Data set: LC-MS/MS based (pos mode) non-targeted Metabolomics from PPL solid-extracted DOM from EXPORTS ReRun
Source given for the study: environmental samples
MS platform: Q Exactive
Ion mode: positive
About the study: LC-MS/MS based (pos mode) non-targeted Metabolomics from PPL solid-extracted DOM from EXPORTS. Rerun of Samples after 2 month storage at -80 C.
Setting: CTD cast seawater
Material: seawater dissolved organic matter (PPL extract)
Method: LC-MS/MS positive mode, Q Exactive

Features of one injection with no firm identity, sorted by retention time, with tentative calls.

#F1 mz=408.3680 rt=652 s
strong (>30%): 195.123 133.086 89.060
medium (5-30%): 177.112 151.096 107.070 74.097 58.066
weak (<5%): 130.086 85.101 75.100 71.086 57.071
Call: [M+NH4]+ of C22H46O5; a weak lead is 2-[2-[2-(2-tetradecoxyethoxy)ethoxy]ethoxy]ethanol, CCCCCCCCCCCCCCOCCOCCOCCOCCO or something close to it. Class: Organooxygen compounds.
Chance of each structure for C22H46O5 [M+NH4]+: 64% 2-[2-[2-(2-tetradecoxyethoxy)ethoxy]ethoxy]ethanol, CCCCCCCCCCCCCCOCCOCCOCCOCCO | 36% not listed

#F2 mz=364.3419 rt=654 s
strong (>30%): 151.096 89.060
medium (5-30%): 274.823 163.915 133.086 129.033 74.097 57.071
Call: Ion C20H46NO4+, likely [M+NH4]+ of C20H42O4; structure open. Class: Organooxygen compounds.
Chance of each structure for C20H42O4 [M+NH4]+: 51% 2-[2-(2-tetradecoxyethoxy)ethoxy]ethanol, CCCCCCCCCCCCCCOCCOCCOCCO | 5% 2-[2-(2-tetradecan-2-yloxyethoxy)ethoxy]ethanol, CCCCCCCCCCCCC(C)OCCOCCOCCO | 44% not listed

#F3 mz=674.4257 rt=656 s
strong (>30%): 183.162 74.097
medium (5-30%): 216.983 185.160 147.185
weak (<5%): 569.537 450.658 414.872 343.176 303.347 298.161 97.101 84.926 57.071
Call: Fragments with one fitting formula: 74.097 C4H12N+. Tentative formulas, best first: C38H60NO9+ 0.31; C36H61NNaO9+ 0.10. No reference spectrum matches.

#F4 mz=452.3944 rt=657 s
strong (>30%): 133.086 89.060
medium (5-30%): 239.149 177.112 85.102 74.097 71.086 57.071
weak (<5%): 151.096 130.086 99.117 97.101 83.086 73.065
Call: [M+NH4]+ of C24H50O6; a weak lead is CCCCCCCCCCCCCCOCCOCCOCCOCCOCCO or something close to it. Class: Organooxygen compounds.
Chance of each structure for C24H50O6 [M+NH4]+: 54% CCCCCCCCCCCCCCOCCOCCOCCOCCOCCO | 46% not listed

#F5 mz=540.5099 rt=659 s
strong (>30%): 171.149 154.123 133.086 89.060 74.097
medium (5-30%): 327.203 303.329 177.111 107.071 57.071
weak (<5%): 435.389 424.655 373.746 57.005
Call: Fragments with one fitting formula: 171.149 C9H19N2O+, 154.123 C9H16NO+, 133.086 C6H13O3+, 89.060 C4H9O2+, 74.097 C4H12N+. Possible markers: 133.086 (polyethylene glycol unit), 89.060 (polyethylene glycol unit). No formula scored well. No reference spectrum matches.

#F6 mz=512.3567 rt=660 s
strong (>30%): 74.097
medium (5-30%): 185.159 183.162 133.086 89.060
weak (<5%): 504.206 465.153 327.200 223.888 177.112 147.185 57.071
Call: Fragments with one fitting formula: 133.086 C6H13O3+, 89.060 C4H9O2+, 74.097 C4H12N+. Possible markers: 89.060 (polyethylene glycol unit). Tentative formulas, best first: C28H50NO7+ 0.09. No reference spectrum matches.

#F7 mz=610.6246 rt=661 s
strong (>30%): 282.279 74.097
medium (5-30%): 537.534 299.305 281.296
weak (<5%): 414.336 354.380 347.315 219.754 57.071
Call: Fragments with one fitting formula: 74.097 C4H12N+. Tentative formulas, best first: C38H80N3O2+ 0.67. Top candidate: [M+H]+ of C38H79N3O2. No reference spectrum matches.

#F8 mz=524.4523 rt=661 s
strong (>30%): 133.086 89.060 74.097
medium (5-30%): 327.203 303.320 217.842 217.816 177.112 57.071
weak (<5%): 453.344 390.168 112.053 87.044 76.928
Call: Best ion formula, uncertain: C28H62NO7+. Class: Organooxygen compounds.

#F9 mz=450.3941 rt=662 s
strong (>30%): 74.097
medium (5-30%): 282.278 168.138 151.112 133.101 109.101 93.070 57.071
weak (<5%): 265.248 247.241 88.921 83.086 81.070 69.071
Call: Best ion formula, uncertain: C28H52NO3+.

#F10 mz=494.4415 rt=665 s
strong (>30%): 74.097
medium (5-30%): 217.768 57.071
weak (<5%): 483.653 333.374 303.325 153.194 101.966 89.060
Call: Best ion formula, uncertain: C27H60NO6+. The call may need more than this one scan.

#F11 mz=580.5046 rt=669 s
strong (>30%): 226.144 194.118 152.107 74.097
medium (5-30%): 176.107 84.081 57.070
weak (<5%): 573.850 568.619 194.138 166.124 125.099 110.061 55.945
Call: Fragments with one fitting formula: 152.107 C9H14NO+, 84.081 C5H10N+, 74.097 C4H12N+, 57.070 C4H9+. No formula scored well. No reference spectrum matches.

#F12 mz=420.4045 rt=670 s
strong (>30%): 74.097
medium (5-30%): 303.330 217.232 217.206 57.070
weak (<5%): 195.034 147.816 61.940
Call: Fragments with one fitting formula: 74.097 C4H12N+, 57.070 C4H9+. No formula scored well. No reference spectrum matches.

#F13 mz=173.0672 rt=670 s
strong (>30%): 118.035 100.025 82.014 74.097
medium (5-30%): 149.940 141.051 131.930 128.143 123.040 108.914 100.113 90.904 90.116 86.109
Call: No formula scored well. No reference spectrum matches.

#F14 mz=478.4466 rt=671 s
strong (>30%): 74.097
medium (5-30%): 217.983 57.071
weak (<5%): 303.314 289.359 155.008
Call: Fragments with one fitting formula: 74.097 C4H12N+, 57.071 C4H9+. No formula scored well. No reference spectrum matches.

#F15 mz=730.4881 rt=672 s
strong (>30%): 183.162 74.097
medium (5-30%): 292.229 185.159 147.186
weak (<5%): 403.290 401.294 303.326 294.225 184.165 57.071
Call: Fragments with one fitting formula: 74.097 C4H12N+. Tentative formulas, best first: C42H68NO9+ 0.37. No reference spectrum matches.

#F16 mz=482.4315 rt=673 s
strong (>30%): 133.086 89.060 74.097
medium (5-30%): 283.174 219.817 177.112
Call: Fragments with one fitting formula: 133.086 C6H13O3+, 89.060 C4H9O2+, 74.097 C4H12N+. Possible markers: 133.086 (polyethylene glycol unit), 89.060 (polyethylene glycol unit). No formula scored well. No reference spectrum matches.

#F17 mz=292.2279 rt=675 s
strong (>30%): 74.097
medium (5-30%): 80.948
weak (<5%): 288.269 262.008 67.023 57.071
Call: Best ion formula, uncertain: C18H30NO2+.

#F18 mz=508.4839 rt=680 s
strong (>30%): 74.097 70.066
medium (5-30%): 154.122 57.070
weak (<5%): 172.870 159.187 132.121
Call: Fragments with one fitting formula: 74.097 C4H12N+, 70.066 C4H8N+, 57.070 C4H9+. Possible markers: 70.066 (proline immonium). Tentative formulas, best first: C31H62N3O2+ 0.50. Top candidate: [M+H]+ of C31H61N3O2. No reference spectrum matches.

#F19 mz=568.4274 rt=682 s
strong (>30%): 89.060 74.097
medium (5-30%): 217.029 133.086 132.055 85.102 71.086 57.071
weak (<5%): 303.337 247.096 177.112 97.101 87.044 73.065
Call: Fragments with one fitting formula: 133.086 C6H13O3+, 89.060 C4H9O2+, 85.102 C6H13+, 74.097 C4H12N+, 71.086 C5H11+. Possible markers: 89.060 (polyethylene glycol unit). No formula scored well. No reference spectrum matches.

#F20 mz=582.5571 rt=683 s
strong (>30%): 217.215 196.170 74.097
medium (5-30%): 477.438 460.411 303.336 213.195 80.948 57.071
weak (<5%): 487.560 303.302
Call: Fragments with one fitting formula: 74.097 C4H12N+, 57.071 C4H9+. No formula scored well. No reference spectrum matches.

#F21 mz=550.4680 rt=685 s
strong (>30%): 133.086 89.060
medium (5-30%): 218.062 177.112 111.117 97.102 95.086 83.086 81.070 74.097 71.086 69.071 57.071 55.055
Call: [M+NH4]+ of C30H60O7; a weak lead is CCCCCCCCC=CCCCCCCCCOCCOCCOCCOCCOCCOCCO or something close to it. Class: Organooxygen compounds.
Chance of each structure for C30H60O7 [M+NH4]+: 63% CCCCCCCCC=CCCCCCCCCOCCOCCOCCOCCOCCOCCO | 37% not listed

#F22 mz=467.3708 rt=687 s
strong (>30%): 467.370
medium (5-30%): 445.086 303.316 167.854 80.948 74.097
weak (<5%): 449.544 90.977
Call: The ion is C26H52NaO5+. This ion alone may not settle the call.

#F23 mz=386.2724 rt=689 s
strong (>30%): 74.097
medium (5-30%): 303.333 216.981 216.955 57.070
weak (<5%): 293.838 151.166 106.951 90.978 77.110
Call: Fragments with one fitting formula: 74.097 C4H12N+, 57.070 C4H9+. Tentative formulas, best first: C21H40NO3S+ 0.56. Top candidate: [M+H]+ of C21H39NO3S. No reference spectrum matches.

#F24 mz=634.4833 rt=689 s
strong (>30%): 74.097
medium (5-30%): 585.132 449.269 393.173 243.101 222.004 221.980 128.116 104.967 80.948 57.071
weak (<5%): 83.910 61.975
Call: Fragments with one fitting formula: 74.097 C4H12N+. Tentative formulas, best first: C41H64NO4+ 0.18. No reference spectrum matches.

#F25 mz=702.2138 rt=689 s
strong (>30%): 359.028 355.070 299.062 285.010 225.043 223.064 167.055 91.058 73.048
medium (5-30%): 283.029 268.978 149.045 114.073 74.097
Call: Reads as siloxane background ion.

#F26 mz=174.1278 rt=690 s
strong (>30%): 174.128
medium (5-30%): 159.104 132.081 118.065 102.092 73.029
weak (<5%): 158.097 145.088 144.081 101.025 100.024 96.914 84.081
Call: Neutral losses: C3H6 to 132.081, C4H8 to 118.065. [M+H]+ of C12H15N, probably 2,2,4-Trimethyl-1,2-dihydroquinoline, CC1=CC(C)(C)Nc2ccccc21. Class: Quinolines and derivatives.
Chance of each structure for C12H15N [M+H]+: 76% 2,2,4-Trimethyl-1,2-dihydroquinoline, CC1=CC(C)(C)Nc2ccccc21 | 24% not listed

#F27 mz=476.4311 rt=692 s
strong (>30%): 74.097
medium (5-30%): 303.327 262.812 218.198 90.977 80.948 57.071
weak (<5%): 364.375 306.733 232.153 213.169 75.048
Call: Best ion formula, uncertain: C27H58NO5+. A better scan would help confirm this.

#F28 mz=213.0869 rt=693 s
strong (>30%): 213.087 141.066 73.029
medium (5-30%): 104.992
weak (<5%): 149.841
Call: Ion C9H13N2O4+, likely [M+H]+ of C9H12N2O4; structure open.

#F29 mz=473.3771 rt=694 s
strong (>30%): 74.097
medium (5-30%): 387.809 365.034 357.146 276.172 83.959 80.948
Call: Fragments with one fitting formula: 74.097 C4H12N+. Tentative formulas, best first: C26H53N2O3S+ 0.11. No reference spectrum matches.
